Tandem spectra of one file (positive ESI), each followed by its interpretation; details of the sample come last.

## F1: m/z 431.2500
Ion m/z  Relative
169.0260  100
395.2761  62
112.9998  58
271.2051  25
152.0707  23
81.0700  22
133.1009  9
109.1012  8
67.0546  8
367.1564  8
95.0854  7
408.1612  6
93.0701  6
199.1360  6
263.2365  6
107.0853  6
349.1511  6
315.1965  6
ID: Low-mass fragments fit 152.0707 C8H10NO2+, 133.1009 C10H13+, 109.1012 C8H13+, 107.0853 C8H11+, 95.0854 C7H11+, 93.0701 C7H9+, 81.0700 C6H9+, 67.0546 C5H7+. RT 6.7 min.

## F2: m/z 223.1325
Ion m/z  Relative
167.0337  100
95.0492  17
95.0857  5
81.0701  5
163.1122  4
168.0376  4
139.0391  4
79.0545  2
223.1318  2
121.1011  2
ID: Tentative composition C13H19O3+. Some main peaks are unassigned, so the spectrum may be mixed. RT 7.0 min.

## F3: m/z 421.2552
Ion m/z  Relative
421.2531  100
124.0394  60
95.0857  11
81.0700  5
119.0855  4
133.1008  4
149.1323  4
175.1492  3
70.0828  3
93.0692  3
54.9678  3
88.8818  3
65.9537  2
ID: Low-mass fragments fit 149.1323 C11H17+, 133.1008 C10H13+, 124.0394 C6H6NO2+, 119.0855 C9H11+, 95.0857 C7H11+, 93.0692 C7H9+, 81.0700 C6H9+. RT 6.5 min.

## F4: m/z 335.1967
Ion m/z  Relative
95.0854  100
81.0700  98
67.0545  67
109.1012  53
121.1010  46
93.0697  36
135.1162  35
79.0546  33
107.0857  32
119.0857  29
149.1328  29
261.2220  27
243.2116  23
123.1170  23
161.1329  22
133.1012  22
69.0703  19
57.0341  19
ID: Low-mass fragments fit 161.1329 C12H17+, 149.1328 C11H17+, 135.1162 C10H15+, 133.1012 C10H13+, 123.1170 C9H15+, 121.1010 C9H13+, 119.0857 C9H11+, 109.1012 C8H13+, 107.0857 C8H11+, 95.0854 C7H11+, 93.0697 C7H9+, 81.0700 C6H9+, 79.0546 C6H7+, 69.0703 C5H9+, 67.0545 C5H7+, 57.0341 C3H5O+. Ranked ion formulas (unconfirmed): C18H27N2O4+ 0.34. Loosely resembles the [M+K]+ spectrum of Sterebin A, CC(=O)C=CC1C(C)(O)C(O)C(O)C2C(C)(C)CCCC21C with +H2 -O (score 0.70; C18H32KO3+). RT 6.9 min.

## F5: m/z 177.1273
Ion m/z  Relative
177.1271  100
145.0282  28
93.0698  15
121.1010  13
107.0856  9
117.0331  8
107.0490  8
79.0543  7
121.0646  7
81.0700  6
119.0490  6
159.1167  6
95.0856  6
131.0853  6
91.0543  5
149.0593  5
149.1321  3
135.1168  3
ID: Composition C12H17O+; not identified further. This scan alone may not settle the call. RT 6.7 min.
Assigned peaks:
79.0543: C6H7+ (loss of C6H10O)
81.0700: C6H9+ (loss of C6H8O)
91.0543: C7H7+ (loss of C5H10O)
93.0698: C7H9+ (loss of C5H8O)
95.0856: C7H11+ (loss of C5H6O)
107.0490: C7H7O+ (loss of C5H10)
107.0856: C8H11+ (loss of C4H6O)
119.0490: C8H7O+ (loss of C4H10)
121.0646: C8H9O+ (loss of C4H8)
121.1010: C9H13+ (loss of C3H4O)
131.0853: C10H11+ (loss of C2H6O)
135.1168: C10H15+ (loss of C2H2O)
149.1321: C11H17+ (loss of CO)
159.1167: C12H15+ (loss of H2O)
177.1271: C12H17O+ precursor

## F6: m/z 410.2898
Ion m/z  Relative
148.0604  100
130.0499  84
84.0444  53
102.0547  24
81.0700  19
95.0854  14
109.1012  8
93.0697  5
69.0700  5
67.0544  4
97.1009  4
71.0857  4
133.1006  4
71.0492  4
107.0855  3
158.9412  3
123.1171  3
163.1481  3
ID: Likely formula C23H39NO5 ([M+H]+, ion C23H40NO5+). Likely class: Carboxylic acids and derivatives. RT 6.7 min.
Assigned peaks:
67.0544: C5H7+
69.0700: C5H9+
81.0700: C6H9+
84.0444: C4H6NO+
93.0697: C7H9+
95.0854: C7H11+
97.1009: C7H13+
102.0547: C4H8NO2+
109.1012: C8H13+
130.0499: C5H8NO3+
148.0604: C5H10NO4+

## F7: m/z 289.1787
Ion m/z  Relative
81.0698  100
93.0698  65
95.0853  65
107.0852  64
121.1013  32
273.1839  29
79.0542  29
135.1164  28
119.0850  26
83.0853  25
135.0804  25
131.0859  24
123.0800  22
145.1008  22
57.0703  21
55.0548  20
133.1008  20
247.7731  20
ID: Likely formula C18H24O3 ([M+H]+, ion C18H25O3+). This scan alone may not settle the call. RT 7.0 min.
Assigned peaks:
55.0548: C4H7+
57.0703: C4H9+
79.0542: C6H7+
81.0698: C6H9+
83.0853: C6H11+
93.0698: C7H9+
95.0853: C7H11+
107.0852: C8H11+
119.0850: C9H11+
121.1013: C9H13+
123.0800: C8H11O+
131.0859: C10H11+
133.1008: C10H13+
135.0804: C9H11O+
135.1164: C10H15+
145.1008: C11H13+

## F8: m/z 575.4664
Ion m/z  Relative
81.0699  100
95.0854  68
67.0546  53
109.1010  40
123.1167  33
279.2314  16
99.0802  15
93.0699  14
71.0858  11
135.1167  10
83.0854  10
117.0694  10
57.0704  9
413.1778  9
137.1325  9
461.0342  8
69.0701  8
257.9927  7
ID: Tentative composition C36H63O5+. Another ion of the same compound would help confirm this. RT 6.9 min.
Assigned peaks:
57.0704: C4H9+
67.0546: C5H7+
69.0701: C5H9+
71.0858: C5H11+
81.0699: C6H9+
83.0854: C6H11+
93.0699: C7H9+
95.0854: C7H11+
99.0802: C6H11O+
109.1010: C8H13+
117.0694: C9H9+
123.1167: C9H15+
135.1167: C10H15+
137.1325: C10H17+
279.2314: C18H31O2+

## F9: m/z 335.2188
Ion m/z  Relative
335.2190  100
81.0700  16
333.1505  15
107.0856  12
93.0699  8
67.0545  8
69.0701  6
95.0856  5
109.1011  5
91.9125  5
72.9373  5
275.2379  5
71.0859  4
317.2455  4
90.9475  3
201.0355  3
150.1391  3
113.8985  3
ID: Likely formula C18H32O4 ([M+Na]+, ion C18H32NaO4+). This scan alone may not settle the call. RT 6.6 min.
Assigned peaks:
67.0545: C5H7+
69.0701: C5H9+
71.0859: C5H11+
81.0700: C6H9+
93.0699: C7H9+
95.0856: C7H11+
107.0856: C8H11+
109.1011: C8H13+
335.2190: C18H32NaO4+ precursor

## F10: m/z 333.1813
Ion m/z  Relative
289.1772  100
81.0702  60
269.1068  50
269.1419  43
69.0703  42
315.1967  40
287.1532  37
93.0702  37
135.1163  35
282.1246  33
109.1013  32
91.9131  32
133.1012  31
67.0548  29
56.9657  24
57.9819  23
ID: Low-mass fragments fit 135.1163 C10H15+, 133.1012 C10H13+, 109.1013 C8H13+, 93.0702 C7H9+, 81.0702 C6H9+, 69.0703 C5H9+, 67.0548 C5H7+. RT 6.6 min.

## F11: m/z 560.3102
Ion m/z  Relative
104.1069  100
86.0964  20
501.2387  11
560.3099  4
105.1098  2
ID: Probably LPC 18:1, C26H52NO7P, as [M+K]+. RT 6.4 min.
Assigned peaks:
86.0964: C5H12N+
104.1069: C5H14NO+
501.2387: C23H43KO7P+ (loss of C3H9N)
560.3099: C26H52KNO7P+ precursor

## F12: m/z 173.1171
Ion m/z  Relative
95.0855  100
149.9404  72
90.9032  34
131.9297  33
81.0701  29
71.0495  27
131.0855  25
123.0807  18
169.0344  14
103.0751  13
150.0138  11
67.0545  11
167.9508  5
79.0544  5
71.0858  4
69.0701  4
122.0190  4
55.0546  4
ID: Likely formula C9H16O3 ([M+H]+, ion C9H17O3+). RT 6.8 min.
Assigned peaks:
67.0545: C5H7+
71.0495: C4H7O+
71.0858: C5H11+
79.0544: C6H7+ (loss of C3H10O3)
81.0701: C6H9+ (loss of C3H8O3)
95.0855: C7H11+ (loss of C2H6O3)
103.0751: C5H11O2+ (loss of C4H6O)
123.0807: C8H11O+ (loss of CH6O2)

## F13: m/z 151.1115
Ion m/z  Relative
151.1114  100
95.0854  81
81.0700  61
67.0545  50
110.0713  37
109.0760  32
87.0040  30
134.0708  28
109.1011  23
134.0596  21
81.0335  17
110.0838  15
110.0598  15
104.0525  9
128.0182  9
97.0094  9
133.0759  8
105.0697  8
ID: Composition C10H15O+; not identified further. This scan alone may not settle the call. RT 7.0 min.
Assigned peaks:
67.0545: C5H7+ (loss of C5H8O)
81.0335: C5H5O+ (loss of C5H10)
81.0700: C6H9+ (loss of C4H6O)
95.0854: C7H11+ (loss of C3H4O)
105.0697: C8H9+ (loss of C2H6O)
109.1011: C8H13+ (loss of C2H2O)
151.1114: C10H15O+ precursor

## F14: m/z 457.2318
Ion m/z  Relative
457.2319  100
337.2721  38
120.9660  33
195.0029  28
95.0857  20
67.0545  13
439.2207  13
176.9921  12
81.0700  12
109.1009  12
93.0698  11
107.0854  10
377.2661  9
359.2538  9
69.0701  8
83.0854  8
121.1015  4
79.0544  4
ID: A weak lead: LPA 18:2, C21H39O7P, [M+Na]+. RT 6.5 min.
Assigned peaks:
67.0545: C5H7+
69.0701: C5H9+
79.0544: C6H7+
81.0700: C6H9+
83.0854: C6H11+
93.0698: C7H9+
95.0857: C7H11+
107.0854: C8H11+
109.1009: C8H13+
121.1015: C9H13+
176.9921: C3H7NaO5P+
195.0029: C3H9NaO6P+
337.2721: C19H38NaO3+
377.2661: C21H38NaO4+ (loss of HPO3)
439.2207: C21H37NaO6P+ (loss of H2O)
457.2319: C21H39NaO7P+ precursor

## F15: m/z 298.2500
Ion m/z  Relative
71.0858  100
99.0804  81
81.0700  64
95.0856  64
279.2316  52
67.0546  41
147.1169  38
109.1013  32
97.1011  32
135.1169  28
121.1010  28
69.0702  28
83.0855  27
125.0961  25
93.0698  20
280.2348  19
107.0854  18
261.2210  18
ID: Low-mass fragments fit 147.1169 C11H15+, 135.1169 C10H15+, 125.0961 C8H13O+, 121.1010 C9H13+, 109.1013 C8H13+, 107.0854 C8H11+, 99.0804 C6H11O+, 97.1011 C7H13+, 95.0856 C7H11+, 93.0698 C7H9+, 83.0855 C6H11+, 81.0700 C6H9+, 71.0858 C5H11+, 69.0702 C5H9+, 67.0546 C5H7+. RT 6.8 min.

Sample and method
Source given for the study: C57BL/6N
Acquired on: Q Exactive
Preparation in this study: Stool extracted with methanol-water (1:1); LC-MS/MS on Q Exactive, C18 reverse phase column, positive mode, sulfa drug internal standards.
Material: control food
Method: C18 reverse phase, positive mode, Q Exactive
Extract: methanol-water (1:1)
Latitude and longitude as deposited: 42.06 N, 87.67 W
Time: post stress
Title: ONR Primary - Stool
